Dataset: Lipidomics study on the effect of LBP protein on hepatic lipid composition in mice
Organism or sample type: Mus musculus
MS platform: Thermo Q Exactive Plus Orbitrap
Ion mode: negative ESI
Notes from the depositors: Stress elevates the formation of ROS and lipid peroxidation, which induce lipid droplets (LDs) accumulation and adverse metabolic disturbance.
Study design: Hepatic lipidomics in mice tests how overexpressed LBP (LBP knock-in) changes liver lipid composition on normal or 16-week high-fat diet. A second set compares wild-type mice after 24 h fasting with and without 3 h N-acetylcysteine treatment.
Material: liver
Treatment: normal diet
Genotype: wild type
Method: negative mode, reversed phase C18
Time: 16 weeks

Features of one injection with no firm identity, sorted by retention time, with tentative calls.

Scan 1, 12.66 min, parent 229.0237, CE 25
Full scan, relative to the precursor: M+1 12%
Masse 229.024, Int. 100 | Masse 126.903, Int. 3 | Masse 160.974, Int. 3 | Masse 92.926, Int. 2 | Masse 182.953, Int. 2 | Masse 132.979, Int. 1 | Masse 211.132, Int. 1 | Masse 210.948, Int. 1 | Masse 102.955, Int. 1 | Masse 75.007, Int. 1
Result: Likely inorganic or metal-containing ion. Estimated probability 0.80.

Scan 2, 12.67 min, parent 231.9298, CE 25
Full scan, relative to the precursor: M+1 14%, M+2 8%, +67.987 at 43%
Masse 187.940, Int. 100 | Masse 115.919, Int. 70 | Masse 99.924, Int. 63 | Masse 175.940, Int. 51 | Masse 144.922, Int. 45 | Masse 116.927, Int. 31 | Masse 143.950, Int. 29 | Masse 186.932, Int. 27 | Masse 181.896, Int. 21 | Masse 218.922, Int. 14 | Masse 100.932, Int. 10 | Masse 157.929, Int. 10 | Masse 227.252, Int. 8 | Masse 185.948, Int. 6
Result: Likely inorganic or metal-containing ion. Estimated probability 0.80.

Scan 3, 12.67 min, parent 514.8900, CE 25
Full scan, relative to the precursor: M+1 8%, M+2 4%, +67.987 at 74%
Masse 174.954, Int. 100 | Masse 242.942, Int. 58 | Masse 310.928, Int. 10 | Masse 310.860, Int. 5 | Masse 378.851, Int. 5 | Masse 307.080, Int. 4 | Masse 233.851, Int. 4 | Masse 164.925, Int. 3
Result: Likely inorganic or metal-containing ion. Estimated probability 0.80.

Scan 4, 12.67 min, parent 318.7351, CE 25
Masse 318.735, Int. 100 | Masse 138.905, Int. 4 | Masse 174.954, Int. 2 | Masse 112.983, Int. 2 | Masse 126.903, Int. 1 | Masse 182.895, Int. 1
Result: Likely inorganic or metal-containing ion. Estimated probability 0.80.

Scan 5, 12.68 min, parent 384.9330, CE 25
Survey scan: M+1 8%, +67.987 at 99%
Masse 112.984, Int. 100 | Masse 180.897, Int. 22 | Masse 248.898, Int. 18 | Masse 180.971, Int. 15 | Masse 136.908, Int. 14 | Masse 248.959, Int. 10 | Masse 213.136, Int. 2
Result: Likely inorganic or metal-containing ion. Estimated probability 0.80.

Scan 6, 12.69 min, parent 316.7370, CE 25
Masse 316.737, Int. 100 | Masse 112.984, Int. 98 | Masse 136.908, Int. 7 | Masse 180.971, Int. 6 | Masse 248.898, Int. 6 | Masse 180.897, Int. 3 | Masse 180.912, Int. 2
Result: Likely inorganic or metal-containing ion. Estimated probability 0.80. The spectrum may be mixed.

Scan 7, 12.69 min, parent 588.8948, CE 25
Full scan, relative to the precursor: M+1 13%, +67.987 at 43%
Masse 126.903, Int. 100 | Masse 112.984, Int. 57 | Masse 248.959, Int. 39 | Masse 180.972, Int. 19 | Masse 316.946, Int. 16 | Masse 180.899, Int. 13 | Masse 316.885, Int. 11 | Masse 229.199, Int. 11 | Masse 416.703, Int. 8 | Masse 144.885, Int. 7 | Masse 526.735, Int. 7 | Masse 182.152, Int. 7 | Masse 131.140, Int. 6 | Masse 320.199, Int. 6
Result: Likely inorganic or metal-containing ion. Estimated probability 0.80.

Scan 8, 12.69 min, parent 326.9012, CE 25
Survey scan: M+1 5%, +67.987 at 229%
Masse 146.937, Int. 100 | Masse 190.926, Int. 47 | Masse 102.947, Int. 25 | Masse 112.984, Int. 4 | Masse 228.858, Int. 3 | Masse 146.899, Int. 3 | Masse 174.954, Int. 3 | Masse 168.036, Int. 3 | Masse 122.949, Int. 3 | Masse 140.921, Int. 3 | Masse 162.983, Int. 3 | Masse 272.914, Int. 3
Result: Likely inorganic or metal-containing ion. Estimated probability 0.80.

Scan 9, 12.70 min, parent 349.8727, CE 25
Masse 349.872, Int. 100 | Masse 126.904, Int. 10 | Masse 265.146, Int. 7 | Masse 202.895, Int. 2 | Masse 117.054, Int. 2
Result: Likely inorganic or metal-containing ion. A better scan would help confirm this. Estimated probability 0.78.

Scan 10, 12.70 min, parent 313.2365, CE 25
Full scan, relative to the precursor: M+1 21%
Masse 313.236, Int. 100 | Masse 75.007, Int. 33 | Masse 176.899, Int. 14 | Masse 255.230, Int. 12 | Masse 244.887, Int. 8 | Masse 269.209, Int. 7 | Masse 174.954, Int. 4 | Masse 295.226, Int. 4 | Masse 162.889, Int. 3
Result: Best ion formula, uncertain: C18H33O4-.

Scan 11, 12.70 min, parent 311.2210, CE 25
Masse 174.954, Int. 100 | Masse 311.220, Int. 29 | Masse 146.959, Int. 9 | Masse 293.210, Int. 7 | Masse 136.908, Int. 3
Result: Best ion formula, uncertain: C18H31O4-. Much of the strong signal is not assigned to this ion. The spectrum may be mixed.

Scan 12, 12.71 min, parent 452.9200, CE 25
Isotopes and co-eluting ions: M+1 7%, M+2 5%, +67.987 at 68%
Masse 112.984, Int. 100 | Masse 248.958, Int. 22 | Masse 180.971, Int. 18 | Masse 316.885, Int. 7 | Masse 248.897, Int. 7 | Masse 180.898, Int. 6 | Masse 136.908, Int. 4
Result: Likely inorganic or metal-containing ion. Estimated probability 0.80.

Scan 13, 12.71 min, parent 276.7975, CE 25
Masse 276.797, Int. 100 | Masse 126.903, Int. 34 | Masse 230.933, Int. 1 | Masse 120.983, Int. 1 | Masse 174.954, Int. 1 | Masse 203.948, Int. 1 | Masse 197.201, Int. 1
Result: Likely inorganic or metal-containing ion. A better scan would help confirm this. Estimated probability 0.78.

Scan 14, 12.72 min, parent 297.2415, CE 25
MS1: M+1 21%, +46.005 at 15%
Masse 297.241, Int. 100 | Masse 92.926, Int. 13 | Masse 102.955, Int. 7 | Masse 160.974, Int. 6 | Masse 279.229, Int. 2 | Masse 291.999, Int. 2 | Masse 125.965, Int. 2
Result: Likely inorganic or metal-containing ion. Estimated probability 0.80.

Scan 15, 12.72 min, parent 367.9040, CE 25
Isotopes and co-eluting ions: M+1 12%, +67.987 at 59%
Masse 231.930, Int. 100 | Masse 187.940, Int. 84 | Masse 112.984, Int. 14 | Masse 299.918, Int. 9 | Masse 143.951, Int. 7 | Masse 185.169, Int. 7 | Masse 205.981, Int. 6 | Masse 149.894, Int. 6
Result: Likely inorganic or metal-containing ion. Estimated probability 0.80.

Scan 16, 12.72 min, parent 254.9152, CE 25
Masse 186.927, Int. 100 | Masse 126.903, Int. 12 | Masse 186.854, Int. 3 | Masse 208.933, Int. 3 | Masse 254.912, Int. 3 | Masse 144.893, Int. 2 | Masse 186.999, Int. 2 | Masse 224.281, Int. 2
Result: Likely inorganic or metal-containing ion. Estimated probability 0.80. The spectrum may be mixed.

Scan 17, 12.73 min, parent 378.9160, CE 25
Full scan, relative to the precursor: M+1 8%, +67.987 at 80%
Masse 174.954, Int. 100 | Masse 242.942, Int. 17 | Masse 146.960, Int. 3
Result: Likely inorganic or metal-containing ion. Estimated probability 0.80.

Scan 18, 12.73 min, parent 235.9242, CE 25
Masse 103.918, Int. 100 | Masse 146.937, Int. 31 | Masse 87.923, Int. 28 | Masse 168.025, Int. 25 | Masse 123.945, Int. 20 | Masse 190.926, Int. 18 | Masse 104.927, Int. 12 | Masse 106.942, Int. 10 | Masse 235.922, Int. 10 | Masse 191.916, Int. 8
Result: Likely inorganic or metal-containing ion. Estimated probability 0.80.

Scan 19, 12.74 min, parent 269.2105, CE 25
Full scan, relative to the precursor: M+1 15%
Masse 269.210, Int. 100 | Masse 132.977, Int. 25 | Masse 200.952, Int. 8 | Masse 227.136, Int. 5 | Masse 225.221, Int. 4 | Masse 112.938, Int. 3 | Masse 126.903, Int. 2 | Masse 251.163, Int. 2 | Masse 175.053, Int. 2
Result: Composition C16H29O3-; not identified further. A better scan would help confirm this.

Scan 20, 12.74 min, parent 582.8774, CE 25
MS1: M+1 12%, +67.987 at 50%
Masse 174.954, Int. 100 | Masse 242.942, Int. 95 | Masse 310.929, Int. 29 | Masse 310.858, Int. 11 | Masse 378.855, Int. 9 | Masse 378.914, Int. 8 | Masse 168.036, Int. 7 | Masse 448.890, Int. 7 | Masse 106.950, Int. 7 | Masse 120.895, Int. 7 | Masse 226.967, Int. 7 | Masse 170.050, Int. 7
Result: Likely inorganic or metal-containing ion. Estimated probability 0.80.

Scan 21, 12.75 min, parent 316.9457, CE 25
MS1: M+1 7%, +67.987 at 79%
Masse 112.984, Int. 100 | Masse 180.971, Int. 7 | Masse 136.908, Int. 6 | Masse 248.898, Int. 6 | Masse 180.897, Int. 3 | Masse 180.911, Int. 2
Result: Likely inorganic or metal-containing ion. Estimated probability 0.80.

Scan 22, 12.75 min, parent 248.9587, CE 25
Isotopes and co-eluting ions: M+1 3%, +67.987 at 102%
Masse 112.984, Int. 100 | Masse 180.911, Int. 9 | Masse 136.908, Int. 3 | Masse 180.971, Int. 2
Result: Likely inorganic or metal-containing ion. A better scan would help confirm this. Estimated probability 0.78.

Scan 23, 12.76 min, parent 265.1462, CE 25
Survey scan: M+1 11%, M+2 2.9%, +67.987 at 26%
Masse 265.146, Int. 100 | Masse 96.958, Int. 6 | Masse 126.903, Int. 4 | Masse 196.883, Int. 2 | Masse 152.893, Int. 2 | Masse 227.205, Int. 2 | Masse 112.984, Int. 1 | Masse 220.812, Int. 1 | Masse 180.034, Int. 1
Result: Likely inorganic or metal-containing ion. Estimated probability 0.80.

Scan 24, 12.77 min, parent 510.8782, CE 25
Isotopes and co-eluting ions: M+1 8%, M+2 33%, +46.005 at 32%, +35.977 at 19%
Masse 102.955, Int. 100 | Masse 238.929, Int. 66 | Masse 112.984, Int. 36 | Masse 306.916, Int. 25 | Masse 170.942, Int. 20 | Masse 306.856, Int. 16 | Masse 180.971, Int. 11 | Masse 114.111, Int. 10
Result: Likely inorganic or metal-containing ion. Estimated probability 0.80.

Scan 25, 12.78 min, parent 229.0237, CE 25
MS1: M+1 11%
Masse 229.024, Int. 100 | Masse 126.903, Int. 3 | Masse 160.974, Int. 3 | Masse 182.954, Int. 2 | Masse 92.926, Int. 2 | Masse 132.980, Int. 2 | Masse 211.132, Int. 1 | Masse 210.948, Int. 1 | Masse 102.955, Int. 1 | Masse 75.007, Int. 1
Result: Likely inorganic or metal-containing ion. Estimated probability 0.80.

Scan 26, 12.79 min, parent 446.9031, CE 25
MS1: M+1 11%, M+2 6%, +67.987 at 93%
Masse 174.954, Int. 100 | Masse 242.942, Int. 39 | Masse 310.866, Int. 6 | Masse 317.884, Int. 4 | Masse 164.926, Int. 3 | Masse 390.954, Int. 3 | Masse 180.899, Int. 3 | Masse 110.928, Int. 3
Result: Likely inorganic or metal-containing ion. Estimated probability 0.80.

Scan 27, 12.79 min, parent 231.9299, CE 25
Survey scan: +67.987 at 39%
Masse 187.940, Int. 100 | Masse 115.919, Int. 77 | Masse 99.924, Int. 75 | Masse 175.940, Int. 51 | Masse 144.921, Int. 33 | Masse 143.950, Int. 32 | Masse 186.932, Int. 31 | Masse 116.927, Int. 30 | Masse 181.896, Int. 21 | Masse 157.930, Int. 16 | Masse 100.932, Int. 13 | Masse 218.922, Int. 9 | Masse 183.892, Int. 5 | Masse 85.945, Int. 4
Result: Likely inorganic or metal-containing ion. Estimated probability 0.80.

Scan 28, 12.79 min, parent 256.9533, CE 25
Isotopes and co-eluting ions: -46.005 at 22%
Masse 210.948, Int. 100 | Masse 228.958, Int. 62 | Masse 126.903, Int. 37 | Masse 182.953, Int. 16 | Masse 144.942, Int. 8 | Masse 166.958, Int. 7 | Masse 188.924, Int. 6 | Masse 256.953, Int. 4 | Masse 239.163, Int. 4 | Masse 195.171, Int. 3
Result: Likely inorganic or metal-containing ion. Estimated probability 0.80.

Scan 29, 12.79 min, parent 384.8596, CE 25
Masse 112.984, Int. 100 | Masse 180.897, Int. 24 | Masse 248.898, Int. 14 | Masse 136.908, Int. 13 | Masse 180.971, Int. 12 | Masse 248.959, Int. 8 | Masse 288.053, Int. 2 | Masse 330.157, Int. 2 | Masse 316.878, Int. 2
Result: Likely inorganic or metal-containing ion. Estimated probability 0.80. The spectrum may be mixed.
